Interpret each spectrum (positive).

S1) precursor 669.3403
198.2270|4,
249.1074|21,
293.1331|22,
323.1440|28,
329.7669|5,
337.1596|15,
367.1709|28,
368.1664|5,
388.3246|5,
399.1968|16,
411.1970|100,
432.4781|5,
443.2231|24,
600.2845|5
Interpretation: Formula candidates: C33H53N2O10S+ (78% of fragment height). Retention 4.7 min.

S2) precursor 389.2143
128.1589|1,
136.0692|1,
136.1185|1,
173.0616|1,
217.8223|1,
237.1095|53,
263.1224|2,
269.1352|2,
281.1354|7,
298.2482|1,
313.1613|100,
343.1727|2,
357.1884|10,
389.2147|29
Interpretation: Unknown. Retention 2.3 min.

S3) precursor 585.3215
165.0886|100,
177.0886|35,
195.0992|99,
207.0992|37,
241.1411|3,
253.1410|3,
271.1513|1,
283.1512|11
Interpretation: Formula candidates: C28H50NaO11+ (100% of fragment height). Retention 4.6 min.

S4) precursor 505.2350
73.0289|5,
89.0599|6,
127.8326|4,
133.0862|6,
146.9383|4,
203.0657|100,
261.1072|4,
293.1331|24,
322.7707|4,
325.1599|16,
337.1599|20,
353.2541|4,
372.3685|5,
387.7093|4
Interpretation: By mass alone: 133.0862 C6H13O3+, 89.0599 C4H9O2+, 73.0289 C3H5O2+. Retention 3.6 min.

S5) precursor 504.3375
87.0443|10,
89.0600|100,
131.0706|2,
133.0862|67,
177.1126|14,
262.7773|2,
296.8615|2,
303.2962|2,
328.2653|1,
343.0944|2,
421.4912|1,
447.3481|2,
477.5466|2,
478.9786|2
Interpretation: Tentatively CCOCCOCCOCCOCCOCCOCCOCCOCCOCCOCCO (C22H46O11, [M+NH4]+). Likely class: Organooxygen compounds. (p = 0.61). Retention 3.1 min.
Structure candidates for C22H46O11 [M+NH4]+, most likely first: CCOCCOCCOCCOCCOCCOCCOCCOCCOCCOCCO, p=61% | OCCOCCOCCOCCOCCCCOCCOCCOCCOCCOCCO, p=3% | none of these, p=36%
Peak formulas, by exact mass: m/z 177.1126 C8H17O4+ | m/z 133.0862 C6H13O3+ | m/z 89.0600 C4H9O2+ | m/z 87.0443 C4H7O2+

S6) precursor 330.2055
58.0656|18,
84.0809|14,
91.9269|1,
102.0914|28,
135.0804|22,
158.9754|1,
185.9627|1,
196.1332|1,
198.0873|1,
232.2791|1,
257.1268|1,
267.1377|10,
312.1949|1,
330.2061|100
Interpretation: [M+H]+ of C20H27NO3; a weak lead is CN(C)CC(O)COc1ccc(C(C)(C)c2ccc(O)cc2)cc1 or something close to it. Likely class: Benzene and substituted derivatives. (p = 0.51). Retention 0.5 min.
Structure candidates for C20H27NO3 [M+H]+, most likely first: CN(C)CC(O)COc1ccc(C(C)(C)c2ccc(O)cc2)cc1, p=35% | CCNCC(O)COc1ccc(C(C)(C)c2ccc(O)cc2)cc1 (in silico), p=7% | none of these, p=58%
Peak formulas, by exact mass: m/z 330.2061 precursor | m/z 312.1949 C20H26NO2+ (loss of H2O) | m/z 267.1377 C18H19O2+ (loss of C2H9NO) | m/z 135.0804 C9H11O+ | m/z 102.0914 C5H12NO+ | m/z 84.0809 C5H10N+ | m/z 58.0656 C3H8N+

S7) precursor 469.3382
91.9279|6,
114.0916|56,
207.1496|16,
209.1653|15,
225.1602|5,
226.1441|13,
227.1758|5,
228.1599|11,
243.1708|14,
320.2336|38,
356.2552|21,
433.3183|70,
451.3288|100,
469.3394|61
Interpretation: C24H45N4O5+; most likely C24H44N4O5 as [M+H]+. No structure assigned. (p = 0.90). Retention 2.9 min.
Structure candidates for C24H44N4O5 [M+H]+, most likely first: O=C1CCCCCNC(=O)CCCCCNC(=O)CCCC(O)CNC(=O)CCCCCN1 (in silico), p=11% | O=C1CCCCCNC(=O)CCCCCNC(=O)CCC(O)CCNC(=O)CCCCCN1 (in silico), p=3% | none of these, p=86%
Peak formulas, by exact mass: m/z 469.3394 precursor | m/z 451.3288 C24H43N4O4+ (loss of H2O) | m/z 433.3183 C24H41N4O3+ (loss of 2 H2O) | m/z 356.2552 C18H34N3O4+ | m/z 320.2336 C18H30N3O2+ | m/z 243.1708 C12H23N2O3+ | m/z 228.1599 C12H22NO3+ | m/z 227.1758 C12H23N2O2+ | m/z 226.1441 C12H20NO3+ | m/z 225.1602 C12H21N2O2+ | m/z 209.1653 C12H21N2O+ | m/z 207.1496 C12H19N2O+ | m/z 114.0916 C6H12NO+

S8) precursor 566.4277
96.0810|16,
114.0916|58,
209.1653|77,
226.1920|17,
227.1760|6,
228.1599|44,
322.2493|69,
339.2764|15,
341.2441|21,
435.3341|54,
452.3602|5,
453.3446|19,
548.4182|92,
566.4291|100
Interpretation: Tentatively O=C1CCCCCNC(=O)CCCCCNC(=O)CCCCCNC(=O)CCCCCNC(=O)CCCCCN1 (C30H55N5O5, [M+H]+). (p = 0.57). Retention 3.8 min.
Structure candidates for C30H55N5O5 [M+H]+, most likely first: O=C1CCCCCNC(=O)CCCCCNC(=O)CCCCCNC(=O)CCCCCNC(=O)CCCCCN1, p=57% | none of these, p=43%
Peak formulas, by exact mass: m/z 566.4291 precursor | m/z 548.4182 C30H54N5O4+ (loss of H2O) | m/z 453.3446 C24H45N4O4+ | m/z 452.3602 C24H46N5O3+ | m/z 435.3341 C24H43N4O3+ | m/z 341.2441 C18H33N2O4+ | m/z 339.2764 C18H35N4O2+ | m/z 322.2493 C18H32N3O2+ | m/z 228.1599 C12H22NO3+ | m/z 227.1760 C12H23N2O2+ | m/z 226.1920 C12H24N3O+ | m/z 209.1653 C12H21N2O+ | m/z 114.0916 C6H12NO+ | m/z 96.0810 C6H10N+

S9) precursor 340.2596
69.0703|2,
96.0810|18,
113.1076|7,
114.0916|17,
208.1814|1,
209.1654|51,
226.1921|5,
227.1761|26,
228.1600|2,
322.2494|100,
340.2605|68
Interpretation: Likely O=C1CCCCCNC(=O)CCCCCNC(=O)CCCCCN1 (C18H33N3O3, [M+H]+). Likely class: Lactams. (p = 0.75). Retention 2.6 min.
Structure candidates for C18H33N3O3 [M+H]+, most likely first: O=C1CCCCCNC(=O)CCCCCNC(=O)CCCCCN1, p=75% | none of these, p=25%
Peak formulas, by exact mass: m/z 340.2605 precursor | m/z 322.2494 C18H32N3O2+ (loss of H2O) | m/z 227.1761 C12H23N2O2+ | m/z 226.1921 C12H24N3O+ | m/z 209.1654 C12H21N2O+ | m/z 114.0916 C6H12NO+ | m/z 113.1076 C6H13N2+ | m/z 96.0810 C6H10N+

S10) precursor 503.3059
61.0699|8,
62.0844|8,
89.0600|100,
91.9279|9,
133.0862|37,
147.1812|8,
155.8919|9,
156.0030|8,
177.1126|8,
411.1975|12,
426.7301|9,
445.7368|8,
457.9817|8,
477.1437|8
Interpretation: Likely undecaethylene glycol, OCCOCCOCCOCCOCCOCCOCCOCCOCCOCCOCCO (C22H46O12, [M+H]+). Likely class: Organooxygen compounds. (p = 0.83). Retention 3.3 min.
Structure candidates for C22H46O12 [M+H]+, most likely first: undecaethylene glycol, OCCOCCOCCOCCOCCOCCOCCOCCOCCOCCOCCO, p=83% | none of these, p=17%
Peak formulas, by exact mass: m/z 177.1126 C8H17O4+ | m/z 133.0862 C6H13O3+ | m/z 89.0600 C4H9O2+

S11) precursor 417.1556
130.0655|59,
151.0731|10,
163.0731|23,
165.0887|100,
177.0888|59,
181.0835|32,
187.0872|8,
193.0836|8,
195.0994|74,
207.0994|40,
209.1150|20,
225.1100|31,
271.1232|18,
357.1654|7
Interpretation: C23H21N4O4+; most likely C23H20N4O4 as [M+H]+. No structure assigned. This scan alone may not settle the call. (p = 0.87). Retention 4.5 min.
Peak formulas, by exact mass: m/z 271.1232 C19H15N2+ | m/z 195.0994 C9H13N3O2+• | m/z 187.0872 C11H11N2O+ | m/z 130.0655 C9H8N+

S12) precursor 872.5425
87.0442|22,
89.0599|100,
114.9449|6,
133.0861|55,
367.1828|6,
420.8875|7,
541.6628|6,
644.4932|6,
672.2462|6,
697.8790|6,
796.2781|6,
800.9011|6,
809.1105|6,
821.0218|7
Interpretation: C38H82NO20+; most likely C38H78O20 as [M+NH4]+. No structure assigned. (p = 0.75). Retention 4.2 min.
Structure candidates for C38H78O20 [M+NH4]+, most likely first: OCCOCCOCCOCCOCCOCCOCCOCCOCCOCCOCCOCCOCCOCCOCCOCCOCCOCCOCCO, p=48% | none of these, p=52%
Peak formulas, by exact mass: m/z 133.0861 C6H13O3+ | m/z 89.0599 C4H9O2+ | m/z 87.0442 C4H7O2+

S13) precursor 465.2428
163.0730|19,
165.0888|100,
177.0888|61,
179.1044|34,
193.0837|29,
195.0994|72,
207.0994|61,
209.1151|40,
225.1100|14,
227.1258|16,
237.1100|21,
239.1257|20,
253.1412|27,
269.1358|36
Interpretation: No confident match or formula. Retention 4.5 min.

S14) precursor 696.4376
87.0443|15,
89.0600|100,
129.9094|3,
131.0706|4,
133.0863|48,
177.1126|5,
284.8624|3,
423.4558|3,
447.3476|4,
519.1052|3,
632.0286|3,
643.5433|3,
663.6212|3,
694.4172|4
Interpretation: Likely HO-PEG15-OH, OCCOCCOCCOCCOCCOCCOCCOCCOCCOCCOCCOCCOCCOCCOCCO (C30H62O16, [M+NH4]+). Likely class: Organooxygen compounds. (p = 0.85). Retention 3.9 min.
Structure candidates for C30H62O16 [M+NH4]+, most likely first: HO-PEG15-OH, OCCOCCOCCOCCOCCOCCOCCOCCOCCOCCOCCOCCOCCOCCOCCO, p=85% | none of these, p=15%
Peak formulas, by exact mass: m/z 177.1126 C8H17O4+ | m/z 133.0863 C6H13O3+ | m/z 131.0706 C6H11O3+ | m/z 89.0600 C4H9O2+ | m/z 87.0443 C4H7O2+

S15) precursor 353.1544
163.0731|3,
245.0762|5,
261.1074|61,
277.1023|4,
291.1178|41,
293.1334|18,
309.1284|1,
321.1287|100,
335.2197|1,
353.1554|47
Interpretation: Losses from the precursor: CH4O to 321.1287, C2H4O2 to 293.1334. Formula candidates: C13H25N2O9+ (86% of fragment height). Retention 4.1 min.

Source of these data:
Source: Methylobacter tundripaludum
MS platform: Q-Exactive
Preparation in this study: Q-Exactive LC-MS/MS with collision energy 15 or stepped; HPLC fractions of extract re-analysed.
Study design: Non-targeted MS/MS screening of natural products from the methanotroph Methylobacter tundripaludum. Wild type, a knockout mutant and 15N-labelled cultures were analysed, along with chromatographic fractions for structure elucidation.
Genotype: knockout
Project: Methylobacter Natural Product Discovery
Repository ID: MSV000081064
